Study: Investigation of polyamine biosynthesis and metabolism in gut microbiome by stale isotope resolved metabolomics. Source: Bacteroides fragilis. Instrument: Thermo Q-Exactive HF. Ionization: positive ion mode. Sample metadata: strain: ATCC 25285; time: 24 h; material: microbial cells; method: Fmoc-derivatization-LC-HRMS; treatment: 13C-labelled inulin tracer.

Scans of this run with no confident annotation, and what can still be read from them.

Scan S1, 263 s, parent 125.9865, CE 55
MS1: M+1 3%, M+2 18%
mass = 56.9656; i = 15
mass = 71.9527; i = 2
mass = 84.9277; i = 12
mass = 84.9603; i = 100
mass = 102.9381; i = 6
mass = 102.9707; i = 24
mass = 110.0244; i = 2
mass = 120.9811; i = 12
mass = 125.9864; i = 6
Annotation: Reads as calcium adduct ion (CaC3H4NO2+). Estimated probability 0.65.

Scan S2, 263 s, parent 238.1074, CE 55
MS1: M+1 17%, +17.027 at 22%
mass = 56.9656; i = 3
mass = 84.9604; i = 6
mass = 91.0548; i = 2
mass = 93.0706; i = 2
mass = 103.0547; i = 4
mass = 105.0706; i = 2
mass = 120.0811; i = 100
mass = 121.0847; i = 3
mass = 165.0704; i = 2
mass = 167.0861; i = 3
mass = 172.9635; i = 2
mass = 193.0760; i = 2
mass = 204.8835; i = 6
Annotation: Likely N-lactoyl-phenylalanine, CC(O)C(=O)NC(Cc1ccccc1)C(=O)O (C12H15NO4, [M+H]+). Likely class: Carboxylic acids and derivatives. Estimated probability 0.89.
Possible structures for C12H15NO4 [M+H]+ (probability): N-lactoyl-phenylalanine, CC(O)C(=O)NC(Cc1ccccc1)C(=O)O, p=0.89; something else, p=0.11
Assigned peaks: 103.0547 C8H7+; 120.0811 C8H10N+ phenylalanine immonium

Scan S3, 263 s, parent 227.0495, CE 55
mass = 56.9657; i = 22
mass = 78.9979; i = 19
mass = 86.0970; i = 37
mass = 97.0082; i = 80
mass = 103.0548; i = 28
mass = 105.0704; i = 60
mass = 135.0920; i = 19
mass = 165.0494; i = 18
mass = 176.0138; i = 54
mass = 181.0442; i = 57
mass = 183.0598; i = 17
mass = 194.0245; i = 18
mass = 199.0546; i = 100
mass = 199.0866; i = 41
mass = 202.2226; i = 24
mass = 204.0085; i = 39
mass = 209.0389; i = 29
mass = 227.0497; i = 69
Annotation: Neutral losses: CO to 199.0546, CH2O2 to 181.0442. Small ions: 135.0920 C8H11N2+, 105.0704 C8H9+, 103.0548 C8H7+. No confident formula. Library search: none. The spectrum may be mixed.

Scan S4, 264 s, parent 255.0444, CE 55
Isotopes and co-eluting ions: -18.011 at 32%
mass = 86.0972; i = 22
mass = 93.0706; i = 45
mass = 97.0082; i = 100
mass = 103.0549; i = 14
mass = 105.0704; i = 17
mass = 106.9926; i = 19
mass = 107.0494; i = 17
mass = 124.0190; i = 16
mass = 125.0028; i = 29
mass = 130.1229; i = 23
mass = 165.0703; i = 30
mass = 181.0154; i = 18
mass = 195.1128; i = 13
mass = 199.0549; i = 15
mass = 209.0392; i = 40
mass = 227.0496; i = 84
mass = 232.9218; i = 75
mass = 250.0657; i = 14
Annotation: Neutral losses: CO to 227.0496, CH2O2 to 209.0392. Small ions: 107.0494 C7H7O+, 105.0704 C8H9+, 103.0549 C8H7+, 93.0706 C7H9+. No confident formula. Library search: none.

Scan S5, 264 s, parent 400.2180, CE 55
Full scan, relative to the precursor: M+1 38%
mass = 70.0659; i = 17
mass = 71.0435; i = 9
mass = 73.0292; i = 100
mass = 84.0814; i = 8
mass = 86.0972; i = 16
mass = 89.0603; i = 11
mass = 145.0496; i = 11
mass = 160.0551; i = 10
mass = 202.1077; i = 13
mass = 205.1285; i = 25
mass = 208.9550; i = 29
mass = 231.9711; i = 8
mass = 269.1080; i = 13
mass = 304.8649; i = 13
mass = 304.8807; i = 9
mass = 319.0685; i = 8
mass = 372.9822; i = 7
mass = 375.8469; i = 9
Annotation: Small ions: 89.0603 C4H9O2+, 86.0972 C5H12N+, 84.0814 C5H10N+, 73.0292 C3H5O2+, 70.0659 C4H8N+. Candidate ion formulas, none certain: C16H34NO10+, score 0.28. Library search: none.

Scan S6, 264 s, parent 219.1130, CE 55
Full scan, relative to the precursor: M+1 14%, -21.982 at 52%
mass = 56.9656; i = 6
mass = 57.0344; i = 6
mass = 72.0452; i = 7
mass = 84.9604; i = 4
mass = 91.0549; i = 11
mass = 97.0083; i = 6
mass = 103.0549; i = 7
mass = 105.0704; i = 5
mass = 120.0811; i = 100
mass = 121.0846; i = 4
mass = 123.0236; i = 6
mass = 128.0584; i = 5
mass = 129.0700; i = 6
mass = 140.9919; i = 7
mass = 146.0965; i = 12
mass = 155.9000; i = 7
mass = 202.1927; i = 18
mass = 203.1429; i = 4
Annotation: C12H15N2O2+; most likely C12H14N2O2 as [M+H]+. No structure assigned. Likely class: Carboxylic acids and derivatives. Estimated probability 0.90.
Possible structures for C12H14N2O2 [M+H]+ (probability): Cyclo(L-Phe-Ala), CC1NC(=O)C(Cc2ccccc2)NC1=O, p=0.45; something else, p=0.55
Assigned peaks: 57.0344 C3H5O+; 72.0452 C3H6NO+; 91.0549 C7H7+; 103.0549 C8H7+; 105.0704 C8H9+; 120.0811 C8H10N+; 129.0700 C10H9+; 146.0965 C10H12N+

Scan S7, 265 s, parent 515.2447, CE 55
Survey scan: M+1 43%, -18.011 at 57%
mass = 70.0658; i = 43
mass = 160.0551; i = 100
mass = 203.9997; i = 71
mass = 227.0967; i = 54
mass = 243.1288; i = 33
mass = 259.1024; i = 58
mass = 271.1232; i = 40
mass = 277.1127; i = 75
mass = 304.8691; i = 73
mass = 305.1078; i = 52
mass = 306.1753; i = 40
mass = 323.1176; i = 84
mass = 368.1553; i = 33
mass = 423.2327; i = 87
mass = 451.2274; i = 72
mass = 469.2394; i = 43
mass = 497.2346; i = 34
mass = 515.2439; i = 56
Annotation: Small ions: 70.0658 C4H8N+. No confident formula. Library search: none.

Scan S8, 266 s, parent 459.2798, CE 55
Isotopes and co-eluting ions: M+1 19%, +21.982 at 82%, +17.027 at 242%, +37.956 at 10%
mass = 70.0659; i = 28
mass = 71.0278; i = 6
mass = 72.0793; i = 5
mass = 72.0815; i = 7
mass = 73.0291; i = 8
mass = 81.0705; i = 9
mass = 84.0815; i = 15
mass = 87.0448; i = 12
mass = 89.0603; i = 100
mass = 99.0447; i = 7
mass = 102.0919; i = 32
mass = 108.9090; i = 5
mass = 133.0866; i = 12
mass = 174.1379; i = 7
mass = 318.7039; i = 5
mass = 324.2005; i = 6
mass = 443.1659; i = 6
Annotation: Small ions: 133.0866 C6H13O3+, 102.0919 C5H12NO+, 99.0447 C5H7O2+, 89.0603 C4H9O2+, 87.0448 C4H7O2+, 84.0815 C5H10N+, 81.0705 C6H9+, 73.0291 C3H5O2+, 72.0815 C4H10N+, 70.0659 C4H8N+. No confident formula. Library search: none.

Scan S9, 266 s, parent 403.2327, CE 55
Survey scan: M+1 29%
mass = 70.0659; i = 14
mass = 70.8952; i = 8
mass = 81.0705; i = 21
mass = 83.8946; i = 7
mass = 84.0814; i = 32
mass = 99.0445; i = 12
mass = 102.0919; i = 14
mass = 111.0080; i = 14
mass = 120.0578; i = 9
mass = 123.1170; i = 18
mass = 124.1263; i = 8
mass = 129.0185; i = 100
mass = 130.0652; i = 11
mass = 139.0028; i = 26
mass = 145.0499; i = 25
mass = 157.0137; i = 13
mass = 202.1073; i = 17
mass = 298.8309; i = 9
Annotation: Small ions: 157.0137 C6H5O5+, 145.0499 C6H9O4+, 123.1170 C9H15+, 111.0080 C5H3O3+, 102.0919 C5H12NO+, 99.0445 C5H7O2+, 84.0814 C5H10N+, 81.0705 C6H9+, 70.0659 C4H8N+. No confident formula. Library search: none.

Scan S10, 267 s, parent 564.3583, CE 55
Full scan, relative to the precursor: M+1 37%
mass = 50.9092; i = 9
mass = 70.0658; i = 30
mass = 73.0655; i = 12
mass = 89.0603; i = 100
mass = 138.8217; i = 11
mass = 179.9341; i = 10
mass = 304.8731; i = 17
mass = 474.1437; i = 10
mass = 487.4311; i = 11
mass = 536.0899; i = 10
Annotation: The ion is C24H54NO13+. Likely class: Organooxygen compounds. A better scan would help confirm this. Estimated probability 0.94.
Assigned peaks: 73.0655 C4H9O+; 89.0603 C4H9O2+

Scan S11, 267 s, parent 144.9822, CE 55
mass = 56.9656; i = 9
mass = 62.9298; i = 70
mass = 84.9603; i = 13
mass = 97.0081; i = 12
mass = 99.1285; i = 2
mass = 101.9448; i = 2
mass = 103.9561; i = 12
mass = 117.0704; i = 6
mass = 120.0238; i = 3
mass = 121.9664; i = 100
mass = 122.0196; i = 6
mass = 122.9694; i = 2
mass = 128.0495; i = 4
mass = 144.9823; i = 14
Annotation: Reads as inorganic or metal-containing ion. Estimated probability 0.80.

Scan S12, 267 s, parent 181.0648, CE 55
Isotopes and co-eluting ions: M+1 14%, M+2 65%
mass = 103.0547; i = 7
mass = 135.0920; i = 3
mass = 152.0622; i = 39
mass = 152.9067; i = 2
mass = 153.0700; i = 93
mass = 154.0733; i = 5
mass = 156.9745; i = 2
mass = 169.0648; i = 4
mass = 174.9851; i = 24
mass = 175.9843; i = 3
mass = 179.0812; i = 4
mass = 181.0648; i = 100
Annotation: C13H9O+; most likely C13H8O as [M+H]+. No structure assigned. Estimated probability 0.82.
Possible structures for C13H8O [M+H]+ (probability): Fluorenone, O=C1c2ccccc2-c2ccccc21, p=0.43; Phenalen-1-one, O=C1C=Cc2cccc3cccc1c23, p=0.06; something else, p=0.51
Assigned peaks: 152.0622 C12H8+•; 153.0700 C12H9+; 181.0648 C13H9O+ precursor

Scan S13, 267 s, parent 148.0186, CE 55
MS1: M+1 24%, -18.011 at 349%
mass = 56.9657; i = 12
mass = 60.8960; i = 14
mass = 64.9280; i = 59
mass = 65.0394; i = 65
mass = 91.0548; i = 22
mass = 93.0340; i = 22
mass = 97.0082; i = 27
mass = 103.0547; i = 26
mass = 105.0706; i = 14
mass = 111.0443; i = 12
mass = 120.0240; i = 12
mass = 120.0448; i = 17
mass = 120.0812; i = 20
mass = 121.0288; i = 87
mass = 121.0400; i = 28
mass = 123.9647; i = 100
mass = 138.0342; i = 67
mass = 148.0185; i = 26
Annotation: Neutral losses: CO to 120.0240. No confident formula. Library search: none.

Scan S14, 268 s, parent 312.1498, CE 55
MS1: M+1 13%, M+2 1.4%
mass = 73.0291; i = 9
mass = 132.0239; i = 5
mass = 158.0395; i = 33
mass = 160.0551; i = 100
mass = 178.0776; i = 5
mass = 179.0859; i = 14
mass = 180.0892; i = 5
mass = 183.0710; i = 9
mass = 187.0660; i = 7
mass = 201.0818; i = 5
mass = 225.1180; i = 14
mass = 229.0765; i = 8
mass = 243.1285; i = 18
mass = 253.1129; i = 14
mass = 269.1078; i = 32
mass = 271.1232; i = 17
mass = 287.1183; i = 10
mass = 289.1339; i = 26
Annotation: Small ions: 73.0291 C3H5O2+. No confident formula. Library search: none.

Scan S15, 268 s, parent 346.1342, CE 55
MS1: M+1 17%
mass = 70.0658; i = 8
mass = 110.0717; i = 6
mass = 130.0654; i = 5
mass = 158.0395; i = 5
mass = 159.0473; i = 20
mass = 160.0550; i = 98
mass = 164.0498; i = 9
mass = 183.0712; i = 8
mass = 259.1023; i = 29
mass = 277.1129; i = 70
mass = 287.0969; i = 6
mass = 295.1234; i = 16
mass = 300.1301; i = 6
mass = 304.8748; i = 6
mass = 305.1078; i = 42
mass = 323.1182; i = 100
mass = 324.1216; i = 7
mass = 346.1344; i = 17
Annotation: Small ions: 130.0654 C9H8N+, 110.0717 C5H8N3+, 70.0658 C4H8N+. No confident formula. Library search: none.
